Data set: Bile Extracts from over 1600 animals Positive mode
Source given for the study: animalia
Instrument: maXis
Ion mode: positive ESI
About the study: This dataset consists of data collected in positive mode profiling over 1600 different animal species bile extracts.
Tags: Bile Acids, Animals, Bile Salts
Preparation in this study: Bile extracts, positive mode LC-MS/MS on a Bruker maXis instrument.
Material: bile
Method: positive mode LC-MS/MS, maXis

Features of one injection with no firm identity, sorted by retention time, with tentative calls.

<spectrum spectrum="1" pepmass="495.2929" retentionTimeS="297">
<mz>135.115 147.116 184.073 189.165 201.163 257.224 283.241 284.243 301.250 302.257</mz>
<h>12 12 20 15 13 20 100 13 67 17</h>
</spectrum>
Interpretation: C27H43O8+; most likely C27H42O8 as [M+H]+. No structure assigned. Class: Steroids and steroid derivatives.
Annotated peaks: 135.115 C10H15+; 147.116 C11H15+; 189.165 C14H21+; 201.163 C15H21+; 257.224 C19H29+; 283.241 C21H31+; 301.250 C21H33O+ (C6H10O7 lost)
Chance of each structure for C27H42O8 [M+H]+: CC(=O)C1CCC2C3CCC4CC(OC5OC(C(=O)O)C(O)C(O)C5O)CCC4(C)C3CCC12C (in silico): 0.19; none of these: 0.81

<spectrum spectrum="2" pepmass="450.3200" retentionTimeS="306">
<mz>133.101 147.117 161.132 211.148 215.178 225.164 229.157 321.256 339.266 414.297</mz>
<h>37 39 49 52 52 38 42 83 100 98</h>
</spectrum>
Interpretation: [M+H]+ of C26H43NO5, probably Glycoursodeoxycholic acid, CC(CCC(=O)NCC(=O)O)C1CCC2C3C(O)CC4CC(O)CCC4(C)C3CCC12C. Class: Steroids and steroid derivatives.
Annotated peaks: 133.101 C10H13+; 147.117 C11H15+; 161.132 C12H17+; 211.148 C16H19+; 215.178 C16H23+; 225.164 C17H21+; 229.157 C16H21O+; 321.256 C24H33+ (C2H11NO5 lost); 339.266 C24H35O+ (C2H9NO4 lost); 414.297 C26H40NO3+ (2 H2O lost)
Chance of each structure for C26H43NO5 [M+H]+: Glycoursodeoxycholic acid, CC(CCC(=O)NCC(=O)O)C1CCC2C3C(O)CC4CC(O)CCC4(C)C3CCC12C: 0.81; glycodeoxycholic acid, CC(CCC(=O)NCC(=O)O)C1CCC2C3CCC4CC(O)CCC4(C)C3CC(O)C12C: 0.03; none of these: 0.16

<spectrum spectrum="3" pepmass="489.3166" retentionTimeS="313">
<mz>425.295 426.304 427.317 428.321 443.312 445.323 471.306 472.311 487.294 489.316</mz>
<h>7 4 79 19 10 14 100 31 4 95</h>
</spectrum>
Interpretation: C27H46NaO6+; most likely C27H46O6 as [M+Na]+. No structure assigned. Class: Steroids and steroid derivatives.
Annotated peaks: 427.317 C26H44NaO3+ (CH2O3 lost); 443.312 C26H44NaO4+ (CH2O2 lost); 471.306 C27H44NaO5+ (H2O lost); 489.316 C27H46NaO6+ (precursor)
Chance of each structure for C27H46O6 [M+Na]+: CC(CCC(O)C(C)C(=O)O)C1CCC2C3C(O)CC4CC(O)CCC4(C)C3CC(O)C12C: 0.07; CC(CCCC(C)(O)C(=O)O)C1CCC2C3C(O)CC4CC(O)CCC4(C)C3CC(O)C12C: 0.05; none of these: 0.88

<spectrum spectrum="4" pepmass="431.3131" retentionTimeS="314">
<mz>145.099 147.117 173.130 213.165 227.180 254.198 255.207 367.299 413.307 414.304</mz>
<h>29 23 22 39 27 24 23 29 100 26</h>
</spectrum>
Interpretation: [M+H-2H2O]+ of C27H46O6; probably CC(CCCC(CO)C(=O)O)C1CCC2C3C(O)CC4CC(O)CCC4(C)C3CC(O)C12C or a near isomer. Class: Steroids and steroid derivatives.
Annotated peaks: 145.099 C11H13+; 147.117 C11H15+; 213.165 C16H21+; 227.180 C17H23+; 367.299 C26H39O+ (CH2O2 + H2O lost); 413.307 C27H41O3+ (H2O lost)
Chance of each structure for C27H46O6 [M+H-2H2O]+: CC(CCCC(CO)C(=O)O)C1CCC2C3C(O)CC4CC(O)CCC4(C)C3CC(O)C12C: 0.30; CC(CCC(O)C(C)C(=O)O)C1CCC2C3C(O)CC4CC(O)CCC4(C)C3CC(O)C12C: 0.07; CC(CC(O)CC(C)C1CCC2C3C(O)CC4CC(O)CCC4(C)C3CC(O)C12C)C(=O)O: 0.04; none of these: 0.59

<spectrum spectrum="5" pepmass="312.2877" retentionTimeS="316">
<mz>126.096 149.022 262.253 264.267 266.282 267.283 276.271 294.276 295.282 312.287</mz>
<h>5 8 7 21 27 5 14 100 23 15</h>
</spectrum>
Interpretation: Ion formula C19H38NO2+; adduct and structure open. A better scan would help confirm this.

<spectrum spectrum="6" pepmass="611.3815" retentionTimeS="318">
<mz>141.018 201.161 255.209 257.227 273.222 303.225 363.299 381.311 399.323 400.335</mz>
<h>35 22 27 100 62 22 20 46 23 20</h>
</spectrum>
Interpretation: Ion formula probably C33H55O10+. This ion alone may not settle the call.
Annotated peaks: 141.018 C6H5O4+; 255.209 C19H27+; 257.227 C19H29+; 273.222 C19H29O+; 381.311 C27H41O+; 399.323 C27H43O2+

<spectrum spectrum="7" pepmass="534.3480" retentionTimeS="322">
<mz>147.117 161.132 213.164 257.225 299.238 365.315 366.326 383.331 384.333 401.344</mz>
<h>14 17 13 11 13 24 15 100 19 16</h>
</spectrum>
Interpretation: C27H52NO7S+; most likely C27H48O7S as [M+NH4]+. No structure assigned. Class: Steroids and steroid derivatives. A better scan would help confirm this.
Annotated peaks: 147.117 C11H15+; 161.132 C12H17+; 213.164 C16H21+; 257.225 C19H29+; 299.238 C18H35OS+; 383.331 C24H47OS+ (C3H5NO6 lost); 401.344 C24H49O2S+ (C3H3NO5 lost)

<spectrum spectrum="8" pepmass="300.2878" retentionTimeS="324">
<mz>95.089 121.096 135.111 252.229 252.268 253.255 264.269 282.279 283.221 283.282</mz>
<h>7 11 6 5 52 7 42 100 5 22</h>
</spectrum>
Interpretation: C18H38NO2+; most likely C18H37NO2 as [M+H]+. No structure assigned. A better scan would help confirm this.
Annotated peaks: 252.268 C17H34N+ (CH4O2 lost); 264.269 C18H34N+ (2 H2O lost); 282.279 C18H36NO+ (H2O lost)

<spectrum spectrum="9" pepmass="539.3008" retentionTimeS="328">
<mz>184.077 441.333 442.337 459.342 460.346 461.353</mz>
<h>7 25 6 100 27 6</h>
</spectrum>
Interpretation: C27H48NaO7S+; most likely C27H48O7S as [M+Na]+. No structure assigned. Class: Steroids and steroid derivatives.
Annotated peaks: 441.333 C27H46NaO3+ (H2O4S lost); 459.342 C27H48NaO4+ (SO3 lost)

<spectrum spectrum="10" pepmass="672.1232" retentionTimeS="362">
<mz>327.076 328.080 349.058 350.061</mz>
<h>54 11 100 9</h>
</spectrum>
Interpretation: Formula candidates: C30H26NO17+ 0.12; C24H34NO17S2+ 0.10. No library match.

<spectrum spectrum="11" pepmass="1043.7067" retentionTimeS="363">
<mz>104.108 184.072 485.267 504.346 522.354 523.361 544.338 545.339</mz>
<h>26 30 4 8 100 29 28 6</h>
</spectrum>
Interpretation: Ion formula C52H105N2O14P2+; adduct and structure open. Some main peaks are unassigned, so the spectrum may be mixed.

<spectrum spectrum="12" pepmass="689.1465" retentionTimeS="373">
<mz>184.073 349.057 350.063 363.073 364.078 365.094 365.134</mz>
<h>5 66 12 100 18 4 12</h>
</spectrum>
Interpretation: Formula candidates: C33H30NaO15+ 0.15. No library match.

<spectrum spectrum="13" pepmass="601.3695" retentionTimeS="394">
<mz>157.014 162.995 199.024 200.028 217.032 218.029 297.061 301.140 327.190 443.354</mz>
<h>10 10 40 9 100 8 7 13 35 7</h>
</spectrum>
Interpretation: Ion formula probably C33H54NaO8+. A better scan would help confirm this.
Annotated peaks: 157.014 C6H5O5+; 199.024 C8H7O6+; 297.061 C13H13O8+; 327.190 C19H28NaO3+; 443.354 C29H47O3+ (C4H7NaO5 lost)

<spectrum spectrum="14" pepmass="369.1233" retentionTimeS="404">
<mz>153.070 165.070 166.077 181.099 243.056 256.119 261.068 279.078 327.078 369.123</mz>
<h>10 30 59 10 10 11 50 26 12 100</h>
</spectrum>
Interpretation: C21H22O4P+; most likely C21H21O4P as [M+H]+. No structure assigned. Class: Organic phosphoric acids and derivatives.
Annotated peaks: 153.070 C12H9+; 165.070 C13H9+; 327.078 C18H16O4P+ (C3H6 lost); 369.123 C21H22O4P+ (precursor)
Chance of each structure for C21H21O4P [M+H]+: Tri-o-tolyl phosphate, Cc1ccccc1OP(=O)(Oc1ccccc1C)Oc1ccccc1C: 0.21; Tris(4-methylphenyl) phosphate, Cc1ccc(OP(=O)(Oc2ccc(C)cc2)Oc2ccc(C)cc2)cc1: 0.15; Tri-m-Tolyl Phosphate, Cc1cccc(OP(=O)(Oc2cccc(C)c2)Oc2cccc(C)c2)c1: 0.11; Cc1ccc(OP(=O)(Oc2cccc(C)c2)Oc2cccc(C)c2)cc1: 0.03; none of these: 0.50

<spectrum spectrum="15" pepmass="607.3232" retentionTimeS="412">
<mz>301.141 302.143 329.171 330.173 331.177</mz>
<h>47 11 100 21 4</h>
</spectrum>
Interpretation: C34H48NaO8+; most likely C17H24O4 as [2M+Na]+. No structure assigned. This ion alone may not settle the call.

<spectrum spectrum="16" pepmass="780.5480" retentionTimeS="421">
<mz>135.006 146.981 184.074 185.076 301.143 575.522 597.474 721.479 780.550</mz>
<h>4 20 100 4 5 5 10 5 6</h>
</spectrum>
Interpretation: C44H79NO8P+; most likely C44H78NO8P as [M+H]+. No structure assigned. Class: Glycerophospholipids.
Annotated peaks: 721.479 C41H70O8P+ (C3H9N lost); 780.550 C44H79NO8P+ (precursor)

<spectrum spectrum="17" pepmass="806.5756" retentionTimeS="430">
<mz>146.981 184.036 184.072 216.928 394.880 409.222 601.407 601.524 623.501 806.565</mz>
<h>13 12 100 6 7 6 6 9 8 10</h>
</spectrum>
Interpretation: C46H81NO8P+; most likely C46H80NO8P as [M+H]+. No structure assigned. A better scan would help confirm this.
Annotated peaks: 184.036 C4H11NO5P+; 184.072 C5H15NO4P+; 601.524 C39H69O4+; 806.565 C46H81NO8P+ (precursor)

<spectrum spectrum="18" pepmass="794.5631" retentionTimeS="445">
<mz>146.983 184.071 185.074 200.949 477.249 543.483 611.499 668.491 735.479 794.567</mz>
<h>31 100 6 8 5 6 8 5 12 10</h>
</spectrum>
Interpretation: Ion formula probably C45H81NO8P+.
Annotated peaks: 146.983 C4H4O4P+; 184.071 C5H15NO4P+; 794.567 C45H81NO8P+ (precursor)

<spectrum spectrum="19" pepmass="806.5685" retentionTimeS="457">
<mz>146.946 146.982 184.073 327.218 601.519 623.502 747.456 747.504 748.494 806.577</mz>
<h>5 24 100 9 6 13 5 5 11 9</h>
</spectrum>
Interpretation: C46H81NO8P+; most likely C46H80NO8P as [M+H]+. No structure assigned. Class: Glycerophospholipids.
Annotated peaks: 184.073 C5H15NO4P+; 601.519 C39H69O4+; 748.494 C42H71NO8P+ (C4H10 lost); 806.577 C46H81NO8P+ (precursor)

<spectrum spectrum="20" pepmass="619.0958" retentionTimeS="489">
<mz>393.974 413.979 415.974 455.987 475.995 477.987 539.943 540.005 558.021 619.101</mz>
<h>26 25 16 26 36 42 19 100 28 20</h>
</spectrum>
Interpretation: Reads as inorganic or metal-containing ion.

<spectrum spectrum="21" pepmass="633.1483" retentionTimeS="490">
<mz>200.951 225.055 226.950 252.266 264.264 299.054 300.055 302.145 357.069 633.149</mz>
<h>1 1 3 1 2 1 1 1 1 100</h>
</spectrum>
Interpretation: Reads as siloxane background ion. A better scan would help confirm this.

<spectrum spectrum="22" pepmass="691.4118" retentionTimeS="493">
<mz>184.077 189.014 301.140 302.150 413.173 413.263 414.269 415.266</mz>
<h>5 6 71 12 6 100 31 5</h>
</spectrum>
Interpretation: C40H60NaO8+; most likely C40H60O8 as [M+Na]+. No structure assigned.
Annotated peaks: 189.014 C8H6NaO4+; 301.140 C16H22NaO4+; 413.263 C24H38NaO4+

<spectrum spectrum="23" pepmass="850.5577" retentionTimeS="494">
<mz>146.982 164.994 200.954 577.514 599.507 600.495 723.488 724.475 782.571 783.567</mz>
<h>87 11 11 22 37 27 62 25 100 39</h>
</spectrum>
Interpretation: Ion formula probably C45H82NNaO10P+. This ion alone may not settle the call.

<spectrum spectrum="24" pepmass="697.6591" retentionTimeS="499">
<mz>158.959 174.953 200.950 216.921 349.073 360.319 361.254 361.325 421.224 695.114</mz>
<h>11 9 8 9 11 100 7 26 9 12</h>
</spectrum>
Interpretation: Ion formula C44H86N2NaO2+; adduct and structure open. This ion alone may not settle the call. Some main peaks are unassigned, so the spectrum may be mixed.

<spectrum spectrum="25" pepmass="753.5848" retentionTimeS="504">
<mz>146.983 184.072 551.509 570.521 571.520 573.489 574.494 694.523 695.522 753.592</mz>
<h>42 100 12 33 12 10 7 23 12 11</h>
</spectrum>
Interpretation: Ion formula probably C41H83N2NaO6P+.

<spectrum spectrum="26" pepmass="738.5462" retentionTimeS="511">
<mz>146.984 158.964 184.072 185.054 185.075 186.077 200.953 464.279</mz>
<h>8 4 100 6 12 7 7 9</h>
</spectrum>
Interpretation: A weak lead: PC O-34:5, C42H76NO7P, [M+H]+. A better scan would help confirm this.
Annotated peaks: 146.984 C4H4O4P+; 184.072 C5H15NO4P+; 464.279 C22H43NO7P+

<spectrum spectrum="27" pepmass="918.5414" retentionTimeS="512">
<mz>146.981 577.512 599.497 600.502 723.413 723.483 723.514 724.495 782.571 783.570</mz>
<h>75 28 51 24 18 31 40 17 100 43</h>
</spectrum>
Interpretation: Ion formula probably C48H82NNaO12P+. This ion alone may not settle the call.
Annotated peaks: 146.981 C2H5NaO4P+

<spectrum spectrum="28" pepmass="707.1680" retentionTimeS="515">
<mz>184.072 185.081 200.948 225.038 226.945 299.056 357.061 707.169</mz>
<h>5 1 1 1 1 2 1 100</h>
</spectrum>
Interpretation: Reads as siloxane background ion. A better scan would help confirm this.

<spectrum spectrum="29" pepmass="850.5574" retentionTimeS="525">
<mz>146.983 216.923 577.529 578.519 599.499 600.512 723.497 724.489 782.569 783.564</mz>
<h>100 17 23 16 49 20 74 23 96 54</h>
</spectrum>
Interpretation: Ion formula probably C45H82NNaO10P+. This ion alone may not settle the call.

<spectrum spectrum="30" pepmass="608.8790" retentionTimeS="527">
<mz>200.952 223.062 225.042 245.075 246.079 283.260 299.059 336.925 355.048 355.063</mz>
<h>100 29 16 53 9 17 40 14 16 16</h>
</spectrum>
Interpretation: Reads as inorganic or metal-containing ion. A better scan would help confirm this.

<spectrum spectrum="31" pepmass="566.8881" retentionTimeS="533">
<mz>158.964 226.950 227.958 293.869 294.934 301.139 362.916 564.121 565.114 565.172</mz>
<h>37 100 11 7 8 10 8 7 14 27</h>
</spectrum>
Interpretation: Probably not a sample metabolite as such: salt cluster ion, C8O8F12Na5+.

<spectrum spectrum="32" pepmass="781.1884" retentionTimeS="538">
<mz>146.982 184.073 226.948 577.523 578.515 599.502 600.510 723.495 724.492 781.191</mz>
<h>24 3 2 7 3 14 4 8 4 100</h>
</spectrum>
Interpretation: Reads as siloxane background ion. A better scan would help confirm this.

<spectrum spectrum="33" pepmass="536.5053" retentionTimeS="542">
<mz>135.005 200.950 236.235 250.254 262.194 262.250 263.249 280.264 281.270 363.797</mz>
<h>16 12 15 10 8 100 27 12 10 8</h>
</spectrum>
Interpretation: Likely the lipid Cer 34:2;O2 (C34H65NO3, [M+H]+).
Annotated peaks: 236.235 C16H30N+; 250.254 C17H32N+; 262.250 C18H32N+; 280.264 C18H34NO+

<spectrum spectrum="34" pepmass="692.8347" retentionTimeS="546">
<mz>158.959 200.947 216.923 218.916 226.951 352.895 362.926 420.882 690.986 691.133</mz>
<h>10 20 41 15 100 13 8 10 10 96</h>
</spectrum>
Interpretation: Reads as inorganic or metal-containing ion.
